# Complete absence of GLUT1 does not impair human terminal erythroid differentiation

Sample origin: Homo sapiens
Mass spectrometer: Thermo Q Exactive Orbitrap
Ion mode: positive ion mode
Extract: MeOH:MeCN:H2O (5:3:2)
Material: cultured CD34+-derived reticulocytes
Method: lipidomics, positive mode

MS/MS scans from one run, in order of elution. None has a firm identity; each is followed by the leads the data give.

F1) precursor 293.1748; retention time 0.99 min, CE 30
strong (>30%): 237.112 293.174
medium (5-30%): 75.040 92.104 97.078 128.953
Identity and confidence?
Best ion formula, uncertain: C17H25O4+. The spectrum may be mixed.

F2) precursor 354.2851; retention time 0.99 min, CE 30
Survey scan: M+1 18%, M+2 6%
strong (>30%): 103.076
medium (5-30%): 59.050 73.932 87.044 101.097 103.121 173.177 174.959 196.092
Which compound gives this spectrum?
Ion C17H40NO6+, likely [M+NH4]+ of C17H36O6; structure open. Likely class: Organooxygen compounds. Confidence 0.89.
Possible structures for C17H36O6 [M+NH4]+ (probability): CCCCOCCOCCOCOCCOCCOCCCC: 26% | other: 74%
Fragment ions: 103.076: C5H11O2+ | 101.097: C6H13O+ | 87.044: C4H7O2+ | 59.050: C3H7O+

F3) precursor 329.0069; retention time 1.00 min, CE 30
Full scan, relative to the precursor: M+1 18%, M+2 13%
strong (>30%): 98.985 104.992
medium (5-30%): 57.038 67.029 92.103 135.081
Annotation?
Formula: undetermined. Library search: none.

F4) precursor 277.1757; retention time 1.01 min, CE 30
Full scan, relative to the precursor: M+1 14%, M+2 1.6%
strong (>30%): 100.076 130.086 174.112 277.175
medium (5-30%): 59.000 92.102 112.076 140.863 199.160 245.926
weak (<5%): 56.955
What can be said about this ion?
Best ion formula, uncertain: C12H25N2O5+. Confidence 0.81.
Fragment ions: 277.175: precursor | 174.112: C8H16NO3+ | 130.086: C6H12NO2+ | 112.076: C6H10NO+ | 100.076: C5H10NO+

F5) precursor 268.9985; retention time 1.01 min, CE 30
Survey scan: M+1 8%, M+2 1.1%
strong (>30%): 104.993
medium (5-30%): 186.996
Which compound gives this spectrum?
Reads as salt cluster ion (C6H9O6Na4+). This scan alone may not settle the call. Confidence 0.95.

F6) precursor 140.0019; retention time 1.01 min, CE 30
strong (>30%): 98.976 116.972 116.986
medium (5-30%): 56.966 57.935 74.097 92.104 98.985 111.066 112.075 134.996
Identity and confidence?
Reads as inorganic or metal-containing ion. This scan alone may not settle the call. Confidence 0.78. The spectrum may be mixed.

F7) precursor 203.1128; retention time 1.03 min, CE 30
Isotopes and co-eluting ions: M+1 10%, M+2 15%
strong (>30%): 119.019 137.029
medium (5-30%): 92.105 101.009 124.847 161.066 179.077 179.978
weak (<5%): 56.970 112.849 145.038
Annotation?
Reads as magnesium adduct ion (MgC8H19O4+). Confidence 0.80.

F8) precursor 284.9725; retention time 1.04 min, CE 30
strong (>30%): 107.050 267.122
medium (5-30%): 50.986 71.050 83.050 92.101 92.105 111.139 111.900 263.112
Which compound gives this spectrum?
Reads as salt cluster ion (C6H9O6Na3K+). This scan alone may not settle the call. Confidence 0.92. The spectrum may be mixed.

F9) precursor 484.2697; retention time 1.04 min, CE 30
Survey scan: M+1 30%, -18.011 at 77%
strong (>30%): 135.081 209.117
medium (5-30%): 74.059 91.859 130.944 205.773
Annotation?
Best ion formula, uncertain: C28H38NO6+. This ion alone may not settle the call. Confidence 0.69.
Fragment ions: 209.117: C12H17O3+ | 135.081: C9H11O+

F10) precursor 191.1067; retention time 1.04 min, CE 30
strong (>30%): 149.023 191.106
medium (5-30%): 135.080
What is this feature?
Composition C12H15O2+; not identified further. This ion alone may not settle the call. Much of the strong signal is not assigned to this ion. The spectrum may be mixed.

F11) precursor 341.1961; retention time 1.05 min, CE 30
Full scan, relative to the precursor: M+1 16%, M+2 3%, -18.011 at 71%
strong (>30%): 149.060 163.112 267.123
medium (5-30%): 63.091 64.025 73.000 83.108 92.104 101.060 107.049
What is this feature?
Ion C18H29O6+, likely [M+H]+ of C18H28O6; structure open. Likely class: Benzene and substituted derivatives. This scan alone may not settle the call. Confidence 0.93.
Possible structures for C18H28O6 [M+H]+ (probability): CC(C)(C)c1cc(CCC(=O)OCC(CO)(CO)CO)ccc1O (in silico): 19% | other: 81%
Fragment ions: 267.123: C14H19O5+ (loss of C4H10O) | 163.112: C11H15O+ | 149.060: C9H9O2+ | 107.049: C7H7O+ | 101.060: C5H9O2+

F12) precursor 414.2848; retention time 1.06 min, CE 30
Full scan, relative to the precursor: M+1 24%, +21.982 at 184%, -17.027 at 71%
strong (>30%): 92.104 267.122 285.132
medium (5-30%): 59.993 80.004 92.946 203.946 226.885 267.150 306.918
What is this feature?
Best ion formula, uncertain: C22H40NO6+. This ion alone may not settle the call. Much of the strong signal is not assigned to this ion.

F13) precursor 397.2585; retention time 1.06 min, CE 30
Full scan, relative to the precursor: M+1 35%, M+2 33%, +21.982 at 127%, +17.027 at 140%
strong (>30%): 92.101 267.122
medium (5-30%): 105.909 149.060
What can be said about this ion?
Best ion formula, uncertain: C22H37O6+.

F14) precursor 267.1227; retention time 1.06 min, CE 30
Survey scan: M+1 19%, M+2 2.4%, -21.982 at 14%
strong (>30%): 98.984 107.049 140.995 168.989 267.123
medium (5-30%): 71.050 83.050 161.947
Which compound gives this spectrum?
Best ion formula, uncertain: C14H19O5+. Possibly formed in the source. Much of the strong signal is not assigned to this ion.

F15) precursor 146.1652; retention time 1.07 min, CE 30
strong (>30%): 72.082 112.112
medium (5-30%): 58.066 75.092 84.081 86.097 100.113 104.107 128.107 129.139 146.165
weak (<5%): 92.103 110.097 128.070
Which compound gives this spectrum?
[M+H]+ of C7H19N3; best candidate, uncertain: spermidine, NCCCCNCCCN. Likely class: Organonitrogen compounds. Confidence 0.59. The spectrum may be mixed.
Possible structures for C7H19N3 [M+H]+ (probability): spermidine, NCCCCNCCCN: 59% | other: 41%
Fragment ions: 146.165: precursor | 129.139: C7H17N2+ (loss of NH3) | 100.113: C6H14N+ (loss of CH6N2) | 86.097: C5H12N+ (loss of C2H8N2) | 75.092: C3H11N2+ (loss of C4H9N) | 72.082: C4H10N+ (loss of C3H10N2) | 58.066: C3H8N+ (loss of C4H12N2)

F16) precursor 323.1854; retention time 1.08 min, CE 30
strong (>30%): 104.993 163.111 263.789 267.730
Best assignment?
Best ion formula, uncertain: C18H27O5+. This ion alone may not settle the call. The spectrum may be mixed.

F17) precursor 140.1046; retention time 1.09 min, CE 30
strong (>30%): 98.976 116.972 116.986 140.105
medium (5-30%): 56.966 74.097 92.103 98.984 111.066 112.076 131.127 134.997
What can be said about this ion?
Formula: undetermined. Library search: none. The spectrum may be mixed.

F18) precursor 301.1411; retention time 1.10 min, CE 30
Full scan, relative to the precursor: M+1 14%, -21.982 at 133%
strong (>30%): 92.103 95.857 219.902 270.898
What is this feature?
Best ion formula, uncertain: C16H22NaO4+. Much of the strong signal is not assigned to this ion.

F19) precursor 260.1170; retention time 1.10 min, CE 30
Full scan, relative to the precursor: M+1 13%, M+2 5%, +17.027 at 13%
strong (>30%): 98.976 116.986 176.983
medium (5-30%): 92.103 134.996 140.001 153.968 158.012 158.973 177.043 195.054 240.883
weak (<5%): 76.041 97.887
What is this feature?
Reads as calcium adduct ion (CaC10H22NO4+). Confidence 0.93.

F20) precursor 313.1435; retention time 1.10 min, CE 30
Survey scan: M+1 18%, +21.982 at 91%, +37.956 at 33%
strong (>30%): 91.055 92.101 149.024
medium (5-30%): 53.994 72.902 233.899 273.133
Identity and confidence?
[M+H]+ of C19H20O4; a weak lead is Benzyl butyl phthalate, CCCCOC(=O)c1ccccc1C(=O)OCc1ccccc1 or something close to it. Much of the strong signal is not assigned to this ion.

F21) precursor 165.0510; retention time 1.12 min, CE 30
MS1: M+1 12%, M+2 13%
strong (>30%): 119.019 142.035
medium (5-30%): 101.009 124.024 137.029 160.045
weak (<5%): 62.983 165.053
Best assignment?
Reads as magnesium adduct ion (MgC6H9N2O2+). Confidence 0.94.

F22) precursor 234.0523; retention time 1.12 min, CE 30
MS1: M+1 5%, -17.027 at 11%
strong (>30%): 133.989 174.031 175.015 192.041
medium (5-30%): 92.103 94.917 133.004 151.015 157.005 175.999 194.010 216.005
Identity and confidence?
Precursor loses C2H2O to 192.041, C2H4O2 to 174.031. Formula: undetermined. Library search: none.

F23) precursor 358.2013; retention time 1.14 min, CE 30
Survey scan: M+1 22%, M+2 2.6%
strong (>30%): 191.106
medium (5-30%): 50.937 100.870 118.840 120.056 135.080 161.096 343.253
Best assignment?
Likely Bisphenol A diglycidyl ether, CC(C)(c1ccc(OCC2CO2)cc1)c1ccc(OCC2CO2)cc1 (C21H24O4, [M+NH4]+). This scan alone may not settle the call. Confidence 0.87.
Possible structures for C21H24O4 [M+NH4]+ (probability): Bisphenol A diglycidyl ether, CC(C)(c1ccc(OCC2CO2)cc1)c1ccc(OCC2CO2)cc1: 87% | other: 13%
Fragment ions: 191.106: C12H15O2+ (*C(C)(C)c1ccc(OCC2CO2)cc1) | 161.096: C11H13O+ | 135.080: C9H11O+

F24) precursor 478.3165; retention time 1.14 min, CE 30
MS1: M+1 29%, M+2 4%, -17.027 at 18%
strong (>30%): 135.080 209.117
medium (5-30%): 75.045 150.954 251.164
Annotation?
[M+NH4]+ of C27H40O6; best candidate, uncertain: CC(C)OCC(O)COc1ccc(C(C)(C)c2ccc(OCC(O)COC(C)C)cc2)cc1. Likely class: Benzene and substituted derivatives. Confidence 0.60.
Possible structures for C27H40O6 [M+NH4]+ (probability): CC(C)OCC(O)COc1ccc(C(C)(C)c2ccc(OCC(O)COC(C)C)cc2)cc1: 60% | other: 40%
Fragment ions: 251.164: C15H23O3+ | 209.117: C12H17O3+ | 135.080: C9H11O+ | 75.045: C3H7O2+

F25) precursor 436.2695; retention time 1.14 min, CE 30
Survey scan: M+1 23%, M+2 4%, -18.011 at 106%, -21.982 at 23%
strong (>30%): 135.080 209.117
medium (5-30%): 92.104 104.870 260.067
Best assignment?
Likely CC(C)OCC(O)COc1ccc(C(C)(C)c2ccc(OCC(O)CO)cc2)cc1 (C24H34O6, [M+NH4]+). Likely class: Benzene and substituted derivatives. Confidence 0.77.
Possible structures for C24H34O6 [M+NH4]+ (probability): CC(C)OCC(O)COc1ccc(C(C)(C)c2ccc(OCC(O)CO)cc2)cc1: 77% | other: 23%
Fragment ions: 209.117: C12H17O3+ | 135.080: C9H11O+

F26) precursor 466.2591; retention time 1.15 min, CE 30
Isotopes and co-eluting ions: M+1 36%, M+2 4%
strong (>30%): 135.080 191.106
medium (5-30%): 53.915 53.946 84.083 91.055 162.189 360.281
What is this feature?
Ion C28H36NO5+, likely [M+NH4]+ of C28H32O5; structure open. Likely class: Benzene and substituted derivatives. Confidence 0.86.
Possible structures for C28H32O5 [M+NH4]+ (probability): CC(C)(c1ccc(OCC(O)COCc2ccccc2)cc1)c1ccc(OCC2CO2)cc1 (in silico): 19% | other: 81%
Fragment ions: 191.106: C12H15O2+ | 135.080: C9H11O+ | 91.055: C7H7+

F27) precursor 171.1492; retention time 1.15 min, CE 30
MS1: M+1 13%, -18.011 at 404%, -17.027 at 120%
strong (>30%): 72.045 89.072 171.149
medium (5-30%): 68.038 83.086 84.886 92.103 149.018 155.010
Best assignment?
[M+H]+ of C9H18N2O; best candidate, uncertain: 3-Cyclohexyl-1,1-dimethylurea, CN(C)C(=O)NC1CCCCC1. Confidence 0.52.
Possible structures for C9H18N2O [M+H]+ (probability): 3-Cyclohexyl-1,1-dimethylurea, CN(C)C(=O)NC1CCCCC1: 52% | other: 48%
Fragment ions: 171.149: precursor | 89.072: C3H9N2O+ (loss of C6H10) | 83.086: C6H11+ (loss of C3H8N2O) | 72.045: C3H6NO+ (loss of C6H13N)

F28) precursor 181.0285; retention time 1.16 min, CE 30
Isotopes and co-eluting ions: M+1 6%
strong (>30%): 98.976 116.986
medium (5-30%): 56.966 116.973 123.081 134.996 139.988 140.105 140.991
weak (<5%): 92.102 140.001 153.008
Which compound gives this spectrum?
Reads as inorganic or metal-containing ion. Confidence 0.80.

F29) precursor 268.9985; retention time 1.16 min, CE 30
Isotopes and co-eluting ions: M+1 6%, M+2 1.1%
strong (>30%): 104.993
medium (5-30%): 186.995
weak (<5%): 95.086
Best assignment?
Reads as salt cluster ion (C6H9O6Na4+). Confidence 0.97.
